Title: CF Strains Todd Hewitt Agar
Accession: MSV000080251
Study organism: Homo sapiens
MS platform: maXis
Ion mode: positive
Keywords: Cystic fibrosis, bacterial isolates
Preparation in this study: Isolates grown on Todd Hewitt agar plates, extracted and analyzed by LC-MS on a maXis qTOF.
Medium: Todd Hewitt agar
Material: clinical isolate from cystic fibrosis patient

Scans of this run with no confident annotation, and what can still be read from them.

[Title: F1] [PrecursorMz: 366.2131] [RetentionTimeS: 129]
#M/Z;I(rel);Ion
84.081;17.0;C5H10N+
86.095;12.9;
95.060;41.5;C5H7N2+
110.072;49.7;C5H8N3+
111.126;12.5;
120.054;15.6;C6H6N3+
120.100;13.6;
121.104;11.8;
133.088;12.2;
136.076;28.8;C8H10NO+
138.062;11.1;
145.099;15.4;
156.072;14.5;
166.056;10.7;
167.994;17.5;
168.042;12.5;
173.092;12.9;C7H13N2O3+
178.135;100.0;
179.184;16.1;
188.075;12.2;
188.114;10.7;C6H14N5O2+
190.128;14.7;C6H16N5O2+
194.057;14.5;
202.067;13.6;
203.108;12.7;C13H15O2+
206.125;13.1;C6H16N5O3+
223.155;38.1;C11H19N4O+
224.159;13.1;
236.873;11.8;
239.007;11.6;
244.052;13.4;
251.151;10.7;
252.147;15.2;C16H18N3+
263.051;13.6;
313.122;11.1;
319.159;12.2;
Best ion formula, uncertain: C17H28N5O4+. (p = 0.58).
Ranked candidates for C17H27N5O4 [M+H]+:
CCC(C)C(NC(=O)C(N)Cc1cnc[nH]1)C(=O)N1CCCC1C(=O)O (14%)
CCC(C)C(N)C(=O)NC(Cc1cnc[nH]1)C(=O)N1CCCC1C(=O)O (10%)
CC(C)CC(NC(=O)C(Cc1cnc[nH]1)NC(=O)C1CCCN1)C(=O)O (7%)
CC(C)CC(N)C(=O)NC(Cc1cnc[nH]1)C(=O)N1CCCC1C(=O)O (5%)
CC(C)CC(NC(=O)C(N)Cc1cnc[nH]1)C(=O)N1CCCC1C(=O)O (4%)
none of these (60%)

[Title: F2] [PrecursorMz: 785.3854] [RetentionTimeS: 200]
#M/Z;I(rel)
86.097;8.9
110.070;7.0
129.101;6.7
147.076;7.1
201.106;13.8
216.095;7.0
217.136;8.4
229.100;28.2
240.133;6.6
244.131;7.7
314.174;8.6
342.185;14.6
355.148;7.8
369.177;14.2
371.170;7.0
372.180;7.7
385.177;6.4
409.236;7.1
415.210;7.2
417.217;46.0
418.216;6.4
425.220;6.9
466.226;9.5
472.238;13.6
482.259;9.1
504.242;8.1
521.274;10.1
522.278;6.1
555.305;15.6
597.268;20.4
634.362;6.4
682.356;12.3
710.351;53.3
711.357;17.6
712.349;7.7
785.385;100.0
Precursor loses C2H5NO2 to 710.351. Fragments with one fitting formula: 86.097 C5H12N+. Often a marker: 86.097 (leucine or isoleucine immonium); isomers are possible.

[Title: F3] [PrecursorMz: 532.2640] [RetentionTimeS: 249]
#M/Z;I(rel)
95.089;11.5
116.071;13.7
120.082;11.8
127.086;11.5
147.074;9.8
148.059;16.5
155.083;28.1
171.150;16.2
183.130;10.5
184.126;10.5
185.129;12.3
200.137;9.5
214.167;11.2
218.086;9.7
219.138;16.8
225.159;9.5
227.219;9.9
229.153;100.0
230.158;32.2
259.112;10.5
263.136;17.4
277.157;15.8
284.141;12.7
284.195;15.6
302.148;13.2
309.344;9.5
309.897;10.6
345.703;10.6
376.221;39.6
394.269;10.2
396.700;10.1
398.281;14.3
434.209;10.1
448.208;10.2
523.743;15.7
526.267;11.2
Fragments with one fitting formula: 116.071 C5H10NO2+.

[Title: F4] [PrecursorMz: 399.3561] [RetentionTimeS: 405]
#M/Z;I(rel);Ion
84.958;11.8;
95.087;10.1;
109.098;8.1;
123.118;7.8;
124.920;4.8;
133.066;10.8;
151.147;6.8;C11H19+
158.810;4.8;
167.021;7.5;
183.924;7.5;
206.970;7.1;
209.017;7.4;
214.994;8.0;
227.084;8.0;
228.068;9.8;
228.974;6.3;
230.108;9.4;
239.240;5.7;
252.079;5.2;
253.938;8.6;
254.068;5.8;
282.099;9.2;
296.296;100.0;C19H38NO+
297.297;9.2;
298.299;6.9;
310.909;5.1;
323.095;6.1;
329.198;6.1;
331.938;5.8;
346.779;5.5;
355.215;5.4;
365.171;4.1;
379.313;5.4;
C23H47N2O3+; most likely C23H46N2O3 as [M+H]+. No structure assigned. Likely class: Carboxylic acids and derivatives. (p = 0.90).
Ranked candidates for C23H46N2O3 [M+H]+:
pendecamaine, CCCCCCCCCCCCCCCC(=O)NCCC[N+](C)(C)CC(=O)[O-] (49%)
none of these (51%)
